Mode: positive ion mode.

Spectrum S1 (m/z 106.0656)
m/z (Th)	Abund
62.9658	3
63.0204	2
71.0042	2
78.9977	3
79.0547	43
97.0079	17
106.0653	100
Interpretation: Best ion formula, uncertain: C7H8N+. RT = 2.3 min.
Annotated peaks: 79.0547 C6H7+; 106.0653 C7H8N+ (precursor)

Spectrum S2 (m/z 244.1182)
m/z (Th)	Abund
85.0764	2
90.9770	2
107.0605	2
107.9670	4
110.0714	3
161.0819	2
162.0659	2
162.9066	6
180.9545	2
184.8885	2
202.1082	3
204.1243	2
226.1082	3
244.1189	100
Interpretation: Mass differences fit H2O to 226.1082, C2H2O to 202.1082. Small ions: 162.0659 C8H8N3O+, 161.0819 C8H9N4+, 110.0714 C5H8N3+, 107.0605 C6H7N2+, 85.0764 C4H9N2+. Possible markers: 110.0714 (histidine immonium). Formula: undetermined. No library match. RT = 8.2 min

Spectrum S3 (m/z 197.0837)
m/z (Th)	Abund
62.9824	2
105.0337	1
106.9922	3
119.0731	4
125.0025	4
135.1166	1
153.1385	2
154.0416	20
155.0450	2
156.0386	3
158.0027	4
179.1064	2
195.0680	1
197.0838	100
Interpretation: Tentatively 1-(3-Chlorophenyl)piperazine, Clc1cccc(N2CCNCC2)c1 or a related isomer (C10H13ClN2, [M+H]+). RT = 2.7 min.
Annotated peaks: 119.0731 C8H9N+•; 125.0025 C6H4ClN+•; 154.0416 C8H9ClN+; 197.0838 C10H14ClN2+ (precursor)
Ranked candidates for C10H13ClN2 [M+H]+: 1-(3-Chlorophenyl)piperazine, Clc1cccc(N2CCNCC2)c1, p=0.31; Para-Chlorophenylpiperazine, Clc1ccc(N2CCNCC2)cc1, p=0.10; none of these, p=0.59

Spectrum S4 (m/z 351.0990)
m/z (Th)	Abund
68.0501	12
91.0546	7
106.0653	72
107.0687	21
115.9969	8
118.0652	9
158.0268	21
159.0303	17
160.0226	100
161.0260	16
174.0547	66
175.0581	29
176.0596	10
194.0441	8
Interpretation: Small ions: 118.0652 C8H8N+, 106.0653 C7H8N+, 91.0546 C7H7+. Formula: undetermined. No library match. RT = 2.3 min

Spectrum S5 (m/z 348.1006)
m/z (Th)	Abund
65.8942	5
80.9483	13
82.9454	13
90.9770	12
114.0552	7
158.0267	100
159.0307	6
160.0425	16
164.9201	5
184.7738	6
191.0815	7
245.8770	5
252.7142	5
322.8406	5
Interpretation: Small ions: 114.0552 C5H8NO2+. Ranked ion formulas (unconfirmed): C16H18N3O4S+, score 0.24. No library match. RT = 3.0 min

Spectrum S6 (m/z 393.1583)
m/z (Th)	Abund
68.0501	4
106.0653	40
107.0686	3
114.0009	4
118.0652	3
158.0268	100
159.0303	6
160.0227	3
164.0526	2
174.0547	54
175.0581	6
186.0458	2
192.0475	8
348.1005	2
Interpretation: Ranked ion formulas (unconfirmed): C18H25N4O4S+, score 0.52. The first would be C18H24N4O4S as [M+H]+. Assuming C18H25N4O4S+: fragments: 192.0475 C10H10NOS+, 174.0547 C10H8NO2+, 158.0268 C6H8NO2S+, 106.0653 C7H8N+. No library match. RT = 2.3 min

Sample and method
Sample origin: Homo sapiens
Mass spectrometer: Q Exactive
Study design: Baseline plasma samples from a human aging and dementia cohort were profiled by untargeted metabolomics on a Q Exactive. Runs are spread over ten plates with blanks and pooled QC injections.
Material: blood plasma
Dataset: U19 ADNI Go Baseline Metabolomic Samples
Tags: plasma
MassIVE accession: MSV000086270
